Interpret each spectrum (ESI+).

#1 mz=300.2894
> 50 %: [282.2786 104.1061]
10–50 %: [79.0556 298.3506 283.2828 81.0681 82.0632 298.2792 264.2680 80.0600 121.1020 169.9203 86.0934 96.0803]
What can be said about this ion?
The ion is C18H38NO2+. A better scan would help confirm this. It comes off at 195 s.

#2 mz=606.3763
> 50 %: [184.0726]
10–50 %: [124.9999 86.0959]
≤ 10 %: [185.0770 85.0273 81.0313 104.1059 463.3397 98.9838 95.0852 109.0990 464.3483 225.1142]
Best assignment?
Tentatively the lipid PC 22:2;O (C30H56NO9P, [M+H]+). (p = 0.54). It comes off at 196 s.
Peaks: 85.0273: C4H5O2+; 86.0959: C5H12N+

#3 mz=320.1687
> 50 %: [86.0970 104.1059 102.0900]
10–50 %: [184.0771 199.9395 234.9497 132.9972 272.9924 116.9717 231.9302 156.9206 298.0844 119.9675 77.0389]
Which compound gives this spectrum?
Low-mass fragments fit 104.1059 C5H14NO+, 86.0970 C5H12N+, 77.0389 C6H5+. Commonly read as 104.1059 (choline), 86.0970 (leucine or isoleucine immonium), though other structures fit. Tentative formulas, best first: C18H26NO2S+ (44% of fragment height). It comes off at 197 s.

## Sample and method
Source: Mus musculus
Mass spectrometer: maXis
Material: heart tissue
Health: uninfected control
Study: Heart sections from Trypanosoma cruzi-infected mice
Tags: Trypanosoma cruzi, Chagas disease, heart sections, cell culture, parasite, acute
